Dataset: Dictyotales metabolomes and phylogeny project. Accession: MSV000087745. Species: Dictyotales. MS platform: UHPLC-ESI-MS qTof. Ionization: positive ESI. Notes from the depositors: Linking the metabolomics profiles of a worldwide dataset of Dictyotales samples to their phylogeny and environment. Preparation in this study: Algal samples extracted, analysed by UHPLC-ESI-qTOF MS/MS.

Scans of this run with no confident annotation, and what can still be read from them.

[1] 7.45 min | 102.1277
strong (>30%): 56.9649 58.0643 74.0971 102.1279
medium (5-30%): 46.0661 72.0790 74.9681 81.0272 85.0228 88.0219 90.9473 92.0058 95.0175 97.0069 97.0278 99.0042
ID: Ion formula C6H16N+; adduct and structure open.

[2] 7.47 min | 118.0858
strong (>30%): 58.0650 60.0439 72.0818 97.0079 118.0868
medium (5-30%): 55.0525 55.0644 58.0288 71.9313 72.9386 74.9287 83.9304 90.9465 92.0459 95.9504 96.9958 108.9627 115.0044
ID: Ion formula C5H12NO2+; adduct and structure open.

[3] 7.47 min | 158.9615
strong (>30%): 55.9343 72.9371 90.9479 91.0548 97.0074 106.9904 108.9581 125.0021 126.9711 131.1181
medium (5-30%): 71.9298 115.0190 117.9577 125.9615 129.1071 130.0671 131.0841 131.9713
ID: Reads as inorganic or metal-containing ion. This scan alone may not settle the call.

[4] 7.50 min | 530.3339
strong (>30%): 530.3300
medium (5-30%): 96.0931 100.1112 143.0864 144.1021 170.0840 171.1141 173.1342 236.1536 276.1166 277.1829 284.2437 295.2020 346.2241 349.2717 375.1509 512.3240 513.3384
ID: Losses from the precursor: H2O to 512.3240. Low-mass fragments fit 144.1021 C7H14NO2+, 100.1112 C6H14N+. No confident formula. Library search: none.

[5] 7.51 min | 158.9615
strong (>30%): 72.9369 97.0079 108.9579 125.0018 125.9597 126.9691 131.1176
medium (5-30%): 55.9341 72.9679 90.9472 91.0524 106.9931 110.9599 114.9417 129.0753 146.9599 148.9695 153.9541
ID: Reads as inorganic or metal-containing ion.

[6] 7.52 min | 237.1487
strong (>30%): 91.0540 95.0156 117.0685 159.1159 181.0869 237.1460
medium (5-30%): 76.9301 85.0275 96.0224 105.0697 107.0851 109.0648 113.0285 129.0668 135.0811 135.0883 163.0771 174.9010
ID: Ion formula C14H21O3+; adduct and structure open. This scan alone may not settle the call.

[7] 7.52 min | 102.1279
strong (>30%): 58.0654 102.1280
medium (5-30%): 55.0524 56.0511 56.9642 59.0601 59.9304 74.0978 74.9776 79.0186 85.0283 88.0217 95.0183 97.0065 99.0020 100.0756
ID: Ion formula C6H16N+; adduct and structure open. This scan alone may not settle the call.

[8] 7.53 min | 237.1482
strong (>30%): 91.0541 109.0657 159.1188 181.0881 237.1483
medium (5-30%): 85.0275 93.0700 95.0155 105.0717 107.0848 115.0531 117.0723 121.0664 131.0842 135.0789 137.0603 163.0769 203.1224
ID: Ion formula C14H21O3+; adduct and structure open. This scan alone may not settle the call.

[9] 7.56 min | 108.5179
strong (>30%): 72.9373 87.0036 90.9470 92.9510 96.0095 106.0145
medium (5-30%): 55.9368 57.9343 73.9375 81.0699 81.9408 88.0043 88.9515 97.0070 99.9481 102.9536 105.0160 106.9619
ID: No confident formula. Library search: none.

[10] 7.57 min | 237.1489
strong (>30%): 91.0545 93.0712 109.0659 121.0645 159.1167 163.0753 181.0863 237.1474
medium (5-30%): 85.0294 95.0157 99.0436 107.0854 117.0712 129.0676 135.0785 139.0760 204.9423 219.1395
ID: C14H21O3+; most likely C14H20O3 as [M+H]+. No structure assigned.

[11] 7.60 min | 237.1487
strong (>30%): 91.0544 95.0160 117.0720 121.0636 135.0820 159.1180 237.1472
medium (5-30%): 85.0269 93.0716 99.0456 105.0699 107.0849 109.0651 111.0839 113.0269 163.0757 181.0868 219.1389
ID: Ion formula C14H21O3+; adduct and structure open. This scan alone may not settle the call.

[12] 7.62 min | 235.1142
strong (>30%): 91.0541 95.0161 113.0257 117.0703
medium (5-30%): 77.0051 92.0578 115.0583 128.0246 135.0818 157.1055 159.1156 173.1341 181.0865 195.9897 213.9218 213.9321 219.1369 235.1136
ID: Low-mass fragments fit 117.0703 C9H9+, 91.0541 C7H7+. Often a marker: 91.0541 (benzyl or tropylium); isomers are possible. No confident formula. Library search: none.

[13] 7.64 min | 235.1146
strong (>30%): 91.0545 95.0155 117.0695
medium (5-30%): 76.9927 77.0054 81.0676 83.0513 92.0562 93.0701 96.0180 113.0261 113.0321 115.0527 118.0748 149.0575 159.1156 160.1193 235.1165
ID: Low-mass fragments fit 117.0695 C9H9+, 93.0701 C7H9+, 91.0545 C7H7+. Often a marker: 91.0545 (benzyl or tropylium); isomers are possible. No confident formula. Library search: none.

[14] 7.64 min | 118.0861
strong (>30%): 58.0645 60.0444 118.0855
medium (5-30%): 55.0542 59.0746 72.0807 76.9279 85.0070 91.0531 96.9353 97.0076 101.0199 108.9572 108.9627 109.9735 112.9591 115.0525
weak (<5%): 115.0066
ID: Ion formula C5H12NO2+; adduct and structure open.

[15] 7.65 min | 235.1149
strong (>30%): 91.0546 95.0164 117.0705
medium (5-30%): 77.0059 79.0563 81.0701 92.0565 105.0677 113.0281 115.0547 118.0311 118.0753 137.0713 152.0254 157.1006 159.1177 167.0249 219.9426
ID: Low-mass fragments fit 157.1006 C12H13+, 117.0705 C9H9+, 115.0547 C9H7+, 91.0546 C7H7+, 81.0701 C6H9+. Often a marker: 91.0546 (benzyl or tropylium); isomers are possible. No confident formula. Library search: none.
